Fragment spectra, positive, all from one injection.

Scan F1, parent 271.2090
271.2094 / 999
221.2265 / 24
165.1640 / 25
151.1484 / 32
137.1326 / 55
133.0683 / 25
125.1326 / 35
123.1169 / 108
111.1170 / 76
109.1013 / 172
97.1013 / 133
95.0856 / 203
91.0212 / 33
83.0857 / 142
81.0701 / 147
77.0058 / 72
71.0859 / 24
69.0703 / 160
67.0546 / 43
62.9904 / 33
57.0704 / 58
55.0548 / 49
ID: Composition C16H31OS+; not identified further. A better scan would help confirm this. Retention 271 s.

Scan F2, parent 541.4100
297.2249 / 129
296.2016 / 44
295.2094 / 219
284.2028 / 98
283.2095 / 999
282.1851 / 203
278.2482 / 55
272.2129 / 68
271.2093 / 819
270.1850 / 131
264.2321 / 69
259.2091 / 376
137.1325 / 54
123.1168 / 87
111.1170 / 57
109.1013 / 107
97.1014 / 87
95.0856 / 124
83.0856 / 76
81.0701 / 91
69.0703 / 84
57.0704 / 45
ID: The ion at 271.2093 would be the monomer if this is a proton-bound dimer. Fragments with one fitting formula: 109.1013 C8H13+, 95.0856 C7H11+, 81.0701 C6H9+. No formula scored well. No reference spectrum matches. Retention 272 s.

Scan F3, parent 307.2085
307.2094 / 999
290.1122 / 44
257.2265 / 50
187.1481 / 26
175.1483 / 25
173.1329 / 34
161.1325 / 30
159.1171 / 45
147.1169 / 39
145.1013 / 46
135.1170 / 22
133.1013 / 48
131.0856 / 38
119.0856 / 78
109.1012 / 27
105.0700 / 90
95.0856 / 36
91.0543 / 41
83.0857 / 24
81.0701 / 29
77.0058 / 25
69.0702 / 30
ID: Tentative formulas, best first: C19H31OS+ (95% of fragment height). If C19H31OS+: main product ions: 119.0856 C9H11+, 105.0700 C8H9+. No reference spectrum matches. Retention 272 s.

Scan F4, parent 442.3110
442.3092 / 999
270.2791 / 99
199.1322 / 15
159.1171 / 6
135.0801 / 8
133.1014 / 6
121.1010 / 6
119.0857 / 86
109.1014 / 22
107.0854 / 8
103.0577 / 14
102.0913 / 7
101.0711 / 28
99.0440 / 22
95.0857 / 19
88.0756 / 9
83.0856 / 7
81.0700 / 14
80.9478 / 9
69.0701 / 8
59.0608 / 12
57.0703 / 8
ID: Fragments with one fitting formula: 119.0857 C9H11+, 109.1014 C8H13+, 101.0711 C4H9N2O+. No formula scored well. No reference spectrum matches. Retention 273 s.

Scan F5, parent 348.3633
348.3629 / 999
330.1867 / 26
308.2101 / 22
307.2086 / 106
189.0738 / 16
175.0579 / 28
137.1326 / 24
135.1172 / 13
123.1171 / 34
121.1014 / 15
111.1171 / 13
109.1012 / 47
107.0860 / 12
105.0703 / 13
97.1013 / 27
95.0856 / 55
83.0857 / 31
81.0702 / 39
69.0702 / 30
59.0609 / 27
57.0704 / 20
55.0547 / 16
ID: Fragments with one fitting formula: 109.1012 C8H13+, 95.0856 C7H11+, 81.0702 C6H9+. No formula scored well. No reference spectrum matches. Retention 275 s.

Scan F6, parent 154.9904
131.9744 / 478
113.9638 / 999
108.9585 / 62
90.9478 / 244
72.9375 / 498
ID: Reads as inorganic or metal-containing ion. Retention 275 s.

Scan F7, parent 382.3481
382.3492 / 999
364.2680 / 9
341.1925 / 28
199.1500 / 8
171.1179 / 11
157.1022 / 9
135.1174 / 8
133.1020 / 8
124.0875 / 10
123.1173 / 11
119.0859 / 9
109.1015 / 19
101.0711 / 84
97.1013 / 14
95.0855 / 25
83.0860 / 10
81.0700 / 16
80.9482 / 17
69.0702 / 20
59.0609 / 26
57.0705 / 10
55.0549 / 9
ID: Fragments with one fitting formula: 101.0711 C4H9N2O+, 95.0855 C7H11+, 59.0609 C2H7N2+. No formula scored well. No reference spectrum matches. Retention 275 s.

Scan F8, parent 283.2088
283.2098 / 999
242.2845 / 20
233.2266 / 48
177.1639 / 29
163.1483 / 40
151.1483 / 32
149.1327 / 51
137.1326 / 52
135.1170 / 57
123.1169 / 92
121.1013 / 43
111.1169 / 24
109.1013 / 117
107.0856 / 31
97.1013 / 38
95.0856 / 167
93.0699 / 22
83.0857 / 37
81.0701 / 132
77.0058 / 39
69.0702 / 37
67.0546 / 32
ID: Tentative composition C17H31OS+. Retention 276 s.

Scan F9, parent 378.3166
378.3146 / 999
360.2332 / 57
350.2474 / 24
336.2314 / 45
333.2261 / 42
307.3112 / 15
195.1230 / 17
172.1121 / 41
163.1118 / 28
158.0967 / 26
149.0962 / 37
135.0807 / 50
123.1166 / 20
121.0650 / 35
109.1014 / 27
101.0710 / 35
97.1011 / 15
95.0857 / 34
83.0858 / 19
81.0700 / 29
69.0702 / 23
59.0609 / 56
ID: Fragments with one fitting formula: 172.1121 C12H14N+, 101.0710 C4H9N2O+, 59.0609 C2H7N2+. No formula scored well. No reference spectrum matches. Retention 276 s.

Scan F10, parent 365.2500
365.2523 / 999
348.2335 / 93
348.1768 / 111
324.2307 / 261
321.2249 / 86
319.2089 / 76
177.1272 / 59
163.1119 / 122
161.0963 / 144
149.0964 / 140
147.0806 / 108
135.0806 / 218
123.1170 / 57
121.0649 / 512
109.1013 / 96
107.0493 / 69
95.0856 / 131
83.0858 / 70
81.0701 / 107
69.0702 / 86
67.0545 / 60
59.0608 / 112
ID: Neutral losses: C2H6O to 319.2089. Fragments with one fitting formula: 95.0856 C7H11+, 81.0701 C6H9+, 59.0608 C2H7N2+. No formula scored well. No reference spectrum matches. Retention 276 s.

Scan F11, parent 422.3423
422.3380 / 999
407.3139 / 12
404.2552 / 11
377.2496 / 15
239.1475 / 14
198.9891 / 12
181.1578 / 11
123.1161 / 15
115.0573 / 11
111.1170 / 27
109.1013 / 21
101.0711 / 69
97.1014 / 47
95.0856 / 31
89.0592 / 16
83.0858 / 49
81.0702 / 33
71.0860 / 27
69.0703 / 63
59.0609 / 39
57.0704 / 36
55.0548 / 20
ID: Fragments with one fitting formula: 101.0711 C4H9N2O+, 83.0858 C6H11+, 69.0703 C5H9+. No formula scored well. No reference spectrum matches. Retention 276 s.

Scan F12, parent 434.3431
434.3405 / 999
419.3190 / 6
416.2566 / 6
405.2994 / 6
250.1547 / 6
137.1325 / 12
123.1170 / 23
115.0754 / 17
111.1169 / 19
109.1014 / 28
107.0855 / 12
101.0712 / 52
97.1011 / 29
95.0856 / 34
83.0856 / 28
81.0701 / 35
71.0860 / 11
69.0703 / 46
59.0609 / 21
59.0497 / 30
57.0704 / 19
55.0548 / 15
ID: Fragments with one fitting formula: 101.0712 C4H9N2O+, 81.0701 C6H9+, 69.0703 C5H9+. No formula scored well. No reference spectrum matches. Retention 276 s.

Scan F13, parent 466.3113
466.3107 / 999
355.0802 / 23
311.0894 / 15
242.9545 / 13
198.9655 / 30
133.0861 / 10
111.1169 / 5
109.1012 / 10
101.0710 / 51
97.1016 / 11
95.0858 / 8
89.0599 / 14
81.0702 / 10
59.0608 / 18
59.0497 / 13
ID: Fragments with one fitting formula: 101.0710 C4H9N2O+, 89.0599 C4H9O2+, 59.0608 C2H7N2+. Commonly read as 89.0599 (polyethylene glycol unit), though other structures fit. No formula scored well. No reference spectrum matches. Retention 277 s.

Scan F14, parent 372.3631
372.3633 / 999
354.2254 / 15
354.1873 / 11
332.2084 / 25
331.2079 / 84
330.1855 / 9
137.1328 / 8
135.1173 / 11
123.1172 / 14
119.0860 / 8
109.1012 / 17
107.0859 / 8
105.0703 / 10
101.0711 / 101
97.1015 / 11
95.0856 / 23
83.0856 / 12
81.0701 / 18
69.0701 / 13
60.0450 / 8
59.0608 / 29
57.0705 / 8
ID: Fragments with one fitting formula: 101.0711 C4H9N2O+, 95.0856 C7H11+, 59.0608 C2H7N2+. No formula scored well. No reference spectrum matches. Retention 277 s.

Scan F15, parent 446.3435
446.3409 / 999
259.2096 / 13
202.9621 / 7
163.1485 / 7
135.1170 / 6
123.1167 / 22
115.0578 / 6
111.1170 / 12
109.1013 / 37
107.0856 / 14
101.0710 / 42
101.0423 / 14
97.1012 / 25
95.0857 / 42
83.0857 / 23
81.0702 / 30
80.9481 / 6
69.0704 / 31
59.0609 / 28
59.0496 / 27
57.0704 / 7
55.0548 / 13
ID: Fragments with one fitting formula: 109.1013 C8H13+, 101.0710 C4H9N2O+, 95.0857 C7H11+. No formula scored well. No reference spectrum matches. Retention 278 s.

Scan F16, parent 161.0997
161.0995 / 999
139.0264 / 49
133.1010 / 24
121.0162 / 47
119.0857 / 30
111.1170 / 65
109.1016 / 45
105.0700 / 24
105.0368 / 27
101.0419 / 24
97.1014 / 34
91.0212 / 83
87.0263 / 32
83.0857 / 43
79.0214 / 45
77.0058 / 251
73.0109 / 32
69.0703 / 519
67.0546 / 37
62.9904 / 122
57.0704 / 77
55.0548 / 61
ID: Ion C8H17OS+, likely [M+H]+ of C8H16OS; structure open. Retention 278 s.
Ranked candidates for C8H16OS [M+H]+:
  1-sulfinyloctane, CCCCCCCC=S=O, p=0.22
  3-butyl-1-oxido-2,3,4,5-tetrahydrothiophen-1-ium, CCCCC1CC[S+]([O-])C1, p=0.04
  2,4,6-trimethylthiane 1-oxide, CC1CC(C)S(=O)C(C)C1, p=0.04
  something else, p=0.70

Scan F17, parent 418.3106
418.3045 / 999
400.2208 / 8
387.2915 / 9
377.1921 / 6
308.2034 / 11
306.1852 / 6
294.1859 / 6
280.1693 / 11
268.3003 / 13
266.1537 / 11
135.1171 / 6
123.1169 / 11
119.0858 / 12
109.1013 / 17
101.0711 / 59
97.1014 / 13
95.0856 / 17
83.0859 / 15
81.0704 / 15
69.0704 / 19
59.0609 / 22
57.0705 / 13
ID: Fragments with one fitting formula: 101.0711 C4H9N2O+, 69.0704 C5H9+, 59.0609 C2H7N2+. No formula scored well. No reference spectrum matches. Retention 278 s.

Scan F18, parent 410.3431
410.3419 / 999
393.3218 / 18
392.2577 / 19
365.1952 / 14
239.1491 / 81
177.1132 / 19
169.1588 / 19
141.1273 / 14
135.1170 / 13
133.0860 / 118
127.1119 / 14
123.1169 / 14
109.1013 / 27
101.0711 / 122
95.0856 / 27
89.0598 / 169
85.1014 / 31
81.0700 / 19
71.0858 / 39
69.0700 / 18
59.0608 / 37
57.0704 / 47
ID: Fragments with one fitting formula: 101.0711 C4H9N2O+, 89.0598 C4H9O2+, 57.0704 C4H9+. Commonly read as 89.0598 (polyethylene glycol unit), though other structures fit. No formula scored well. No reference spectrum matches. Retention 279 s.

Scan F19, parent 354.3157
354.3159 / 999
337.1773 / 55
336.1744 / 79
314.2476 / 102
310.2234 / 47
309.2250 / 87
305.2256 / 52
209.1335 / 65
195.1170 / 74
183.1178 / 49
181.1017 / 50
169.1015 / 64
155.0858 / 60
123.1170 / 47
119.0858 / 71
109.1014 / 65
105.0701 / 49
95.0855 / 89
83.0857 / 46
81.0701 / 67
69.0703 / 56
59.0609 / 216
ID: Fragments with one fitting formula: 119.0858 C9H11+, 95.0855 C7H11+, 59.0609 C2H7N2+. No formula scored well. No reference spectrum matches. Retention 279 s.

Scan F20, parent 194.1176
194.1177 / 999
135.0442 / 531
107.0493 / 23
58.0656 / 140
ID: Neutral losses: C3H9N to 135.0442. Ion C11H16NO2+, likely [M]+ of C11H16NO2; structure open. Retention 279 s.
Ranked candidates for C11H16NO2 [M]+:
  (4-carboxyphenyl)methyl-trimethylazanium, C[N+](C)(C)Cc1ccc(C(=O)O)cc1, p=0.57
  (3-carboxyphenyl)methyl-trimethylazanium, C[N+](C)(C)Cc1cccc(C(=O)O)c1, p=0.06
  something else, p=0.37

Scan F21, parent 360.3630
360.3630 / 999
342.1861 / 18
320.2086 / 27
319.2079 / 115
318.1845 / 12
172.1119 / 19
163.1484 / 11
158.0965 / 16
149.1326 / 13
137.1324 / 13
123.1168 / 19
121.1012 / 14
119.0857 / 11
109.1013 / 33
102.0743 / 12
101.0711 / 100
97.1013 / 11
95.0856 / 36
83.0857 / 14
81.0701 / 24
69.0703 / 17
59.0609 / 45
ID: Tentative composition C25H46N+. The call may need more than this one scan. Retention 279 s.

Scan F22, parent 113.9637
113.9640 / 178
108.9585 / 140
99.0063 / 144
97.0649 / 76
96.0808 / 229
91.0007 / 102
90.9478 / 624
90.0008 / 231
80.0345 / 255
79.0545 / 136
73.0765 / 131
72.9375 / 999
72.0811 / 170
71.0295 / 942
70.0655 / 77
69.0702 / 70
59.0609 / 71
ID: No formula scored well. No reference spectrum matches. Retention 280 s.

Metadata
Source given for the study: environmental samples
Mass spectrometer: Q Exactive
Preparation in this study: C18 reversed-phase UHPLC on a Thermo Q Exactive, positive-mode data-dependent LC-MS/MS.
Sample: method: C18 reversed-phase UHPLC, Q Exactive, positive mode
Data set: EMP 500 Metabolomics
